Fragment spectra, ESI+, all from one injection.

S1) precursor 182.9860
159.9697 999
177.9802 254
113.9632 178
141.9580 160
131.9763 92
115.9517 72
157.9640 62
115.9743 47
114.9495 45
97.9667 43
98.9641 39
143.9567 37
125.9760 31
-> Likely inorganic or metal-containing ion. (p = 0.80). Retention 2.2 min.

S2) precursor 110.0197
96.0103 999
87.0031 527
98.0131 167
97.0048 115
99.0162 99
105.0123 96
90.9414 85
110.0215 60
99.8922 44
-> Likely magnesium adduct ion: MgC2H7O2Na+. A better scan would help confirm this. (p = 0.80). Retention 2.2 min.

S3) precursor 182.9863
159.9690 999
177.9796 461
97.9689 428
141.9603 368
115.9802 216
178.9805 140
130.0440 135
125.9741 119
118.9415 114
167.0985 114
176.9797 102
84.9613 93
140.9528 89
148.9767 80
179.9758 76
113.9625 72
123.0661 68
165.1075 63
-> Likely inorganic or metal-containing ion. (p = 0.80). Retention 2.2 min.

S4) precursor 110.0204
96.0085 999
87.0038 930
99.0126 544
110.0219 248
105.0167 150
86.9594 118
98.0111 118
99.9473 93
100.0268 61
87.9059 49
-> Likely magnesium adduct ion: MgC2H4N3O+. A better scan would help confirm this. (p = 0.88). Retention 2.2 min.

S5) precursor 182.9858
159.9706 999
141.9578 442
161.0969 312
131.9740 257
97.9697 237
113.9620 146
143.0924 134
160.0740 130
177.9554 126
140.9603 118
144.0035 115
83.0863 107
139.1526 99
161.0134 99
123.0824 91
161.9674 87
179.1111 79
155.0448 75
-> Likely inorganic or metal-containing ion. A better scan would help confirm this. (p = 0.77). Retention 2.3 min.

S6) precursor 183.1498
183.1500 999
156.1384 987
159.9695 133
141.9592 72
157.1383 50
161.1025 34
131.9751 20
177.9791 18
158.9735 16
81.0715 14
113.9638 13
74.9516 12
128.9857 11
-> C10H19N2O+; most likely C10H18N2O as [M+H]+. No structure assigned. A better scan would help confirm this. (p = 0.86). Retention 2.4 min.
Peak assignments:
156.1384 = C9H18NO+
183.1500 = precursor

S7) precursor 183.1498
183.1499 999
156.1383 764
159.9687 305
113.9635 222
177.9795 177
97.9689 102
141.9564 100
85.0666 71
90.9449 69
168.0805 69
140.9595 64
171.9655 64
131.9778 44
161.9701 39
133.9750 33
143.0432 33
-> C10H19N2O+; most likely C10H18N2O as [M+H]+. No structure assigned. Retention 2.4 min.

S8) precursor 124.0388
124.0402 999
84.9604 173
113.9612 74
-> Ion formula probably C6H6NO2+. A better scan would help confirm this. Retention 2.7 min.

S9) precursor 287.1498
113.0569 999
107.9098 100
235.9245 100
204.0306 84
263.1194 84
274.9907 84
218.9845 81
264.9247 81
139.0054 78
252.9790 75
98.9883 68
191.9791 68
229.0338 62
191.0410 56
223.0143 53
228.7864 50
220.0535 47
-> Ion formula probably C14H23O6+. A better scan would help confirm this. Much of the strong signal is not assigned to this ion. Retention 3.0 min.

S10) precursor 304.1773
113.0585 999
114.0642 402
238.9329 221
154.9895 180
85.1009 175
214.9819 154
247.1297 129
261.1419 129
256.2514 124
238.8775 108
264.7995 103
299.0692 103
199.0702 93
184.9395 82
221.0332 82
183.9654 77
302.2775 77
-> Ion formula probably C14H26NO6+. A better scan would help confirm this. Retention 3.0 min.

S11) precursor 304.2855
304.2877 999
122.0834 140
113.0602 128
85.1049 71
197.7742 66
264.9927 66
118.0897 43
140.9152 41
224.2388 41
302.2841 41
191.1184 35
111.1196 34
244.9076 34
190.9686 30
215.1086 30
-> Ion formula probably C17H38NO3+. A better scan would help confirm this. Retention 3.0 min.

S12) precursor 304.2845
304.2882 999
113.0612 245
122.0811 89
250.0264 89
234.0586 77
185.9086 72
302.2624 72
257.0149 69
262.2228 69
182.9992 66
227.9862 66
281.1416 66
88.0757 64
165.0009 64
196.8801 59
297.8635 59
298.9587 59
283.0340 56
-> Formula: undetermined. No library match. Retention 3.0 min.

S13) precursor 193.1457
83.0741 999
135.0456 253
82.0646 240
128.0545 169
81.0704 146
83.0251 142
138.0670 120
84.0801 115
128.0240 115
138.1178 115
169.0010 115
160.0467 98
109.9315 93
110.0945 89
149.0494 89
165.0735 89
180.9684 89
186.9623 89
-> Formula: undetermined. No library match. Retention 3.1 min.

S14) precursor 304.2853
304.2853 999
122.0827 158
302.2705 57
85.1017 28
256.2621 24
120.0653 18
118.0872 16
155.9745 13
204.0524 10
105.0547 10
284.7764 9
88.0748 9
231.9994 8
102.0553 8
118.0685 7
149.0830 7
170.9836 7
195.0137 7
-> Ion formula probably C17H38NO3+. Retention 3.1 min.

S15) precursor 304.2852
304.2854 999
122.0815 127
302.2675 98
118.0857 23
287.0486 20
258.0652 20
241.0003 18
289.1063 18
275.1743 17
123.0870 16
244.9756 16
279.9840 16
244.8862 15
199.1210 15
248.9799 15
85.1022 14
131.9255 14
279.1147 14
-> Ion formula probably C17H38NO3+. Retention 3.1 min.

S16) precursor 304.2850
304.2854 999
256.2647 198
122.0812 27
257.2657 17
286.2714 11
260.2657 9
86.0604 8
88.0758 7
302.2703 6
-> Tentatively N,N-bis(2-hydroxyethyl)tridecan-1-amine oxide, CCCCCCCCCCCCC[N+]([O-])(CCO)CCO or a related isomer (C17H37NO3, [M+H]+). (p = 0.52). Retention 3.2 min.
Peak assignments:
86.0604 = C4H8NO+
122.0812 = C4H12NO3+
256.2647 = C16H34NO+
304.2854 = precursor
Chance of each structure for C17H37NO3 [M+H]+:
N,N-bis(2-hydroxyethyl)tridecan-1-amine oxide, CCCCCCCCCCCCC[N+]([O-])(CCO)CCO: 0.40
something else: 0.60

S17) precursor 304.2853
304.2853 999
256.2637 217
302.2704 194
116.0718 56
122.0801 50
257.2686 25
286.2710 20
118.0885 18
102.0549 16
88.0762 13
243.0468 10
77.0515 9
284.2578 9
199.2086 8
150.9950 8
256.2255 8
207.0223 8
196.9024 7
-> Ion formula probably C17H38NO3+. A better scan would help confirm this. (p = 0.85). Retention 3.2 min.
Peak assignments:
88.0762 = C4H10NO+
102.0549 = C4H8NO2+
116.0718 = C5H10NO2+
256.2637 = C16H34NO+
304.2853 = precursor

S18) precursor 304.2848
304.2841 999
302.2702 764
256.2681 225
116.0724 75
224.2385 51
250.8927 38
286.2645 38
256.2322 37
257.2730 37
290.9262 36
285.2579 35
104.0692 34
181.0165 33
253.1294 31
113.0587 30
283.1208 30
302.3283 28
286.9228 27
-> Ion formula probably C17H38NO3+. A better scan would help confirm this. Retention 3.2 min.

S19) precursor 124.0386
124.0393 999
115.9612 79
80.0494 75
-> Ion formula probably C6H6NO2+. A better scan would help confirm this. Retention 3.2 min.

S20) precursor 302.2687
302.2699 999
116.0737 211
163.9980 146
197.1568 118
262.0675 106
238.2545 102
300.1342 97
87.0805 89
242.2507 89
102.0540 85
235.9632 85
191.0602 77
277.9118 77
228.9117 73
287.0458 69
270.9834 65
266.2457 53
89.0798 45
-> Composition C17H36NO3+; not identified further. A better scan would help confirm this. Retention 3.3 min.

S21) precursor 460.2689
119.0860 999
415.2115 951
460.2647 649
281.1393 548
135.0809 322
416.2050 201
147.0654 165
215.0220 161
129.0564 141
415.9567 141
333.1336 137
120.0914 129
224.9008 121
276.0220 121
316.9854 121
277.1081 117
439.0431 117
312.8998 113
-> Precursor loses C2H7N to 415.2115. Tentative formulas, best first: C26H38NO6+ 0.28. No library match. Retention 3.4 min.

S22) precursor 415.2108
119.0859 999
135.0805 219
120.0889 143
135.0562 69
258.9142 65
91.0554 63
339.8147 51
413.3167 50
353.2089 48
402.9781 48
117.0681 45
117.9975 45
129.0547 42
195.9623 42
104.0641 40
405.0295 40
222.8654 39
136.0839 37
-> Tentatively CC(=O)OC1(C)C(OC(=O)C2(C)OC2C)CCC2(C)CC(=O)C(=C(C)C)CC21 or a related isomer (C22H32O6, [M+Na]+). (p = 0.58). Retention 3.4 min.
Peak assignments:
91.0554 = C7H7+
119.0859 = C9H11+
129.0547 = C6H9O3+
135.0805 = C9H11O+
353.2089 = C21H30NaO3+
Chance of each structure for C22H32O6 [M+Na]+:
CC(=O)OC1(C)C(OC(=O)C2(C)OC2C)CCC2(C)CC(=O)C(=C(C)C)CC21: 0.43
something else: 0.57

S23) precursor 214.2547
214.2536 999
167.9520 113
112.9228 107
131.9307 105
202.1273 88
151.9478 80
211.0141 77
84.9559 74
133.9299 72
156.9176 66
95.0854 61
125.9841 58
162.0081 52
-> Ion formula probably C14H32N+. A better scan would help confirm this. Retention 3.5 min.

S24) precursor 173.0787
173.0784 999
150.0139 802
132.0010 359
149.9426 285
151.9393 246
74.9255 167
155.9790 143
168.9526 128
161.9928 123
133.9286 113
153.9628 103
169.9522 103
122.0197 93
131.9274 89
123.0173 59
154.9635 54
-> Ion formula probably C6H14NaO4+. This spectrum alone may not be enough to confirm it. Much of the strong signal is not assigned to this ion. Retention 3.6 min.

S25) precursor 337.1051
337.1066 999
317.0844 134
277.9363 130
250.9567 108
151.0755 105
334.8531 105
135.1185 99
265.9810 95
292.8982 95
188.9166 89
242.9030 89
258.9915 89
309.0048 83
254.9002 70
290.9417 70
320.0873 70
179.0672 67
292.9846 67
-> Ion formula probably C18H18NaO5+. This ion alone may not settle the call. Retention 3.6 min.

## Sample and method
MS platform: maXis
Run type: blank
Title: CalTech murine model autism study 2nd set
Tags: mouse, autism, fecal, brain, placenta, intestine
